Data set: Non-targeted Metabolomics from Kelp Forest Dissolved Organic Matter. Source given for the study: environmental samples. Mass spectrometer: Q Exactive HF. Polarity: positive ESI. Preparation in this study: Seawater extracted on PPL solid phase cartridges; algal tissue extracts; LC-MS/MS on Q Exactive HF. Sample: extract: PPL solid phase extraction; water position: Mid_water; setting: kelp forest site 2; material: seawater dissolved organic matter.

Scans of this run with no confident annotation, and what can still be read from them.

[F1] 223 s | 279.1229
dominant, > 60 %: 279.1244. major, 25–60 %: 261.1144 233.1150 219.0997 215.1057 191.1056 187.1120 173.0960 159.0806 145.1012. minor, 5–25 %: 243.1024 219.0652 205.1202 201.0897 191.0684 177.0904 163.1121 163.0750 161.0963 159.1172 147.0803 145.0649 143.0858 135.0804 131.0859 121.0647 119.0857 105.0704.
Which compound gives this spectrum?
Ion formula C15H19O5+; adduct and structure open.

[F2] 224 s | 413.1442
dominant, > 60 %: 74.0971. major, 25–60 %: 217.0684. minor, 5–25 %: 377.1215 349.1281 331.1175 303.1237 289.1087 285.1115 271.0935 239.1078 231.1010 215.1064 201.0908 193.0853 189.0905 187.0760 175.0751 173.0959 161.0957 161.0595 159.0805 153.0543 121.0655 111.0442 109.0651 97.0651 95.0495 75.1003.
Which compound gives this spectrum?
Ion formula probably C19H25O10+.

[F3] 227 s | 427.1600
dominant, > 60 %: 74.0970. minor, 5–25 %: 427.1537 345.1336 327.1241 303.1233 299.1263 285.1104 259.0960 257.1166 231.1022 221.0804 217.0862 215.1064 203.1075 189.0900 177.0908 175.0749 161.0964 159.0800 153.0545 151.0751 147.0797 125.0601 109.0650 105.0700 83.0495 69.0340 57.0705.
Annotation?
Ion formula probably C20H27O10+.
Possible structures for C20H26O10 [M+H]+ (probability): 21% yadanziolide A, CC1=CC(=O)C(O)C2(C)C1CC1OC(=O)C(O)C3(O)C4(CO)OCC13C2C(O)C4O | 79% not listed

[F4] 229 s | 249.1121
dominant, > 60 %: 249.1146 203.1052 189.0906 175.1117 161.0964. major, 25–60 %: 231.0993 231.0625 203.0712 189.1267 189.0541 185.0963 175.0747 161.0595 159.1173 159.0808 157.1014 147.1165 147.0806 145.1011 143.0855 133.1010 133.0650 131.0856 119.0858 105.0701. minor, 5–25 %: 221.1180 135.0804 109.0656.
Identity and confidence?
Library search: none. No formula scored well. Mass differences fit C2H6O to 203.0712, C2H4O2 to 189.0906, CH2O2 + H2O to 185.0963, C2H2O3 to 175.1117. By mass alone: 157.1014 C12H13+, 147.0806 C10H11O+, 119.0858 C9H11+.

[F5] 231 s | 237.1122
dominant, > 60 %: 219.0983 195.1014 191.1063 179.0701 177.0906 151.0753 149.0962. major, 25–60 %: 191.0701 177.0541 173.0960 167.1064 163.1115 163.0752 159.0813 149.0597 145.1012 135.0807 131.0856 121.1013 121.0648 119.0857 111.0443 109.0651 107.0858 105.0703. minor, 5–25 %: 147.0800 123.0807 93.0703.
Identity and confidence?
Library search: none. No formula scored well. Mass differences fit C2H2O to 195.1014, CH2O2 to 191.1063, C2H4O2 to 177.0906, CH2O2 + H2O to 173.0960. By mass alone: 149.0962 C10H13O+, 135.0807 C9H11O+, 111.0443 C6H7O2+.

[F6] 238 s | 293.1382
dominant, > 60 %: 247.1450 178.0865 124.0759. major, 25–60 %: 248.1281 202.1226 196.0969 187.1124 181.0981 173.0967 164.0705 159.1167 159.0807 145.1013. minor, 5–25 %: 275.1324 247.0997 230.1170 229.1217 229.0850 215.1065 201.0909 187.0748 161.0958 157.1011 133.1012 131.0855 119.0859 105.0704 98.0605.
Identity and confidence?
Ion formula C16H21O5+; adduct and structure open. This scan alone may not settle the call.

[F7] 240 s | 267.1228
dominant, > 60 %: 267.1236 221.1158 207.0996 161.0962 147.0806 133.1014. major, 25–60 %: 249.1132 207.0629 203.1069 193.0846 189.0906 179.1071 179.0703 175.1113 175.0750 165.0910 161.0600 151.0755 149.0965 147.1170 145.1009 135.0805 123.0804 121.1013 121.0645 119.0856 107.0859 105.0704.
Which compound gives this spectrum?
Likely formula C14H18O5 ([M+H]+, ion C14H19O5+).
Possible structures for C14H18O5 [M+H]+ (probability): 18% CC1C(=O)OC2C(=O)C3(CCC(=O)O3)C(C)CCC12 | 82% not listed

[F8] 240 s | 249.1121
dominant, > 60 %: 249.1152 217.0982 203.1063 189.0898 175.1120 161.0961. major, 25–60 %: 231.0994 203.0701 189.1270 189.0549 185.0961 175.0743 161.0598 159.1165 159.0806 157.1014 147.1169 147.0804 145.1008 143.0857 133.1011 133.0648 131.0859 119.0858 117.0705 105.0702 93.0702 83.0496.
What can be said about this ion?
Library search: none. No formula scored well. Mass differences fit CH2O2 to 203.1063, C2H6O to 203.0701, CH2O2 + H2O to 185.0961, C2H2O3 to 175.1120. By mass alone: 161.0961 C11H13O+, 157.1014 C12H13+, 119.0858 C9H11+.

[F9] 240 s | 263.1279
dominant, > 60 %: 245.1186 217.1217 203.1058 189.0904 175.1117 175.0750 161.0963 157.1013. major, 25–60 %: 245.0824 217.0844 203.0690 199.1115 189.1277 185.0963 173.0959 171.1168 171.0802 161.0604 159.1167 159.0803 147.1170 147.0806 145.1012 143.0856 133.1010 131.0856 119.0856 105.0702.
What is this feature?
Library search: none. No formula scored well. Mass differences fit H2O to 245.1186, CH2O2 + H2O to 199.1115, C2H2O3 to 189.1277, C5H8O4 to 131.0856. By mass alone: 161.0963 C11H13O+, 157.1013 C12H13+, 147.0806 C10H11O+.

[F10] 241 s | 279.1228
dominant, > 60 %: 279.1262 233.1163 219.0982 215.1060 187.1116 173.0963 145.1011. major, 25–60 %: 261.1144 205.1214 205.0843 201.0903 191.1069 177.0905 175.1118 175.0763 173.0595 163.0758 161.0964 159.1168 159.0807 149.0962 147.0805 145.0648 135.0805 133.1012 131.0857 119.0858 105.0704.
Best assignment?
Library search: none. No formula scored well. Mass differences fit C5H8O4 to 147.0805. By mass alone: 173.0963 C12H13O+, 159.1168 C12H15+, 131.0857 C10H11+.

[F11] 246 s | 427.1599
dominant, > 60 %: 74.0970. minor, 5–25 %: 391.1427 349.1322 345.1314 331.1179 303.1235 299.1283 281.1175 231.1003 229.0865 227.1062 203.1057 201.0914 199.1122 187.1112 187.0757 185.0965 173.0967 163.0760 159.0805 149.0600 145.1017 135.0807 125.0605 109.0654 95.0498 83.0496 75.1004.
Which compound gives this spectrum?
Ion formula probably C20H27O10+. Another ion of the same compound would help confirm this.

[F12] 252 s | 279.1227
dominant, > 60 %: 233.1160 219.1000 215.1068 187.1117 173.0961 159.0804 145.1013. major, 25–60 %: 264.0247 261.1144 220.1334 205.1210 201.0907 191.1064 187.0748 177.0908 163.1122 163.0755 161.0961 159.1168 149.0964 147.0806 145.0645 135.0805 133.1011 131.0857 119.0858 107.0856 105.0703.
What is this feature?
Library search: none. No formula scored well. Mass differences fit CH2O2 + H2O to 215.1068, C5H8O4 to 147.0806. By mass alone: 173.0961 C12H13O+, 159.1168 C12H15+, 145.1013 C11H13+.

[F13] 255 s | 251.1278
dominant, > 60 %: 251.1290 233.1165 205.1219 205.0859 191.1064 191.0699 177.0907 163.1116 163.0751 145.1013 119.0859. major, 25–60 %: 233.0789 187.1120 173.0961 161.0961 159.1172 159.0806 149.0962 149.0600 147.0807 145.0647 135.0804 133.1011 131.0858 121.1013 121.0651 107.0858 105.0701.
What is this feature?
Ion formula C14H19O4+; adduct and structure open.

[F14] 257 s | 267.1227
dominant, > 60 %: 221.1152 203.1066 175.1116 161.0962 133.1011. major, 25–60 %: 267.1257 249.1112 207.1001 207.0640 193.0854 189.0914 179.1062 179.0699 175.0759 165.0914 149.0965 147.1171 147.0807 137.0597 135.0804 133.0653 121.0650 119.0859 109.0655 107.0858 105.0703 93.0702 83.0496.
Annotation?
Likely formula C14H18O5 ([M+H]+, ion C14H19O5+).

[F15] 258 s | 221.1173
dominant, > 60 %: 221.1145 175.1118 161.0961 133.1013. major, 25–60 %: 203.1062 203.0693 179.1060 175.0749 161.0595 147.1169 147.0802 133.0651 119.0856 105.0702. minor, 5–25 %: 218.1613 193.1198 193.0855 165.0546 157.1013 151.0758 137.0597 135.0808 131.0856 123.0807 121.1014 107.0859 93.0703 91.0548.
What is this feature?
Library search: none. No formula scored well. Mass differences fit CH2O2 to 175.1118, C2H6O to 175.0749, C2H4O2 to 161.0961, C2H2O3 to 147.1169. By mass alone: 133.1013 C10H13+, 119.0856 C9H11+, 105.0702 C8H9+.

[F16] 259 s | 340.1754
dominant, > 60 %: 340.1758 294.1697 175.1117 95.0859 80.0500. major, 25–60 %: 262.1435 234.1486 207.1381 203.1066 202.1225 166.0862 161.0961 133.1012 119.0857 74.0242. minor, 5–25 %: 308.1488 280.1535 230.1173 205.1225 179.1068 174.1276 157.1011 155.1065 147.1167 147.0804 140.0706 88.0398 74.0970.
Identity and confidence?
Likely formula C17H25NO6 ([M+H]+, ion C17H26NO6+).

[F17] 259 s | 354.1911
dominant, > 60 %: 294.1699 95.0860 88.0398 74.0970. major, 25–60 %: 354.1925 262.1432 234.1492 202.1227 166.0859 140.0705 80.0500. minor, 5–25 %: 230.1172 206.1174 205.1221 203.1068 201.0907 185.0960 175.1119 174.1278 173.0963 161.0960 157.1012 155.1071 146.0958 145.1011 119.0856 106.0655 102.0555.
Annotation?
Likely formula C18H27NO6 ([M+H]+, ion C18H28NO6+).

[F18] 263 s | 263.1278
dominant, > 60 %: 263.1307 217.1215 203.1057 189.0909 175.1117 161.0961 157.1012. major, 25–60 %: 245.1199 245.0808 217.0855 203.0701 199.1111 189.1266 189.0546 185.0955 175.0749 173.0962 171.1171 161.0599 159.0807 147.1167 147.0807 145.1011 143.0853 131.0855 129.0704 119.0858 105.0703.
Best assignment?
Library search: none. No formula scored well. Mass differences fit C2H6O to 217.0855, C5H8O4 to 131.0855. By mass alone: 171.1171 C13H15+, 161.0961 C11H13O+, 157.1012 C12H13+.

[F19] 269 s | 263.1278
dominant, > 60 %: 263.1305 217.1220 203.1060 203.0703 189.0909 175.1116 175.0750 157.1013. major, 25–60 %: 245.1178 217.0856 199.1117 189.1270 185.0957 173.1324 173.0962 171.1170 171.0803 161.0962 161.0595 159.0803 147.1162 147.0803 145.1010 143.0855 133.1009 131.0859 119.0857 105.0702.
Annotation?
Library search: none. No formula scored well. Mass differences fit H2O to 245.1178, CH2O2 to 217.1220, CH2O2 + H2O to 199.1117, C2H2O3 to 189.1270. By mass alone: 171.1170 C13H15+, 161.0962 C11H13O+, 157.1013 C12H13+.
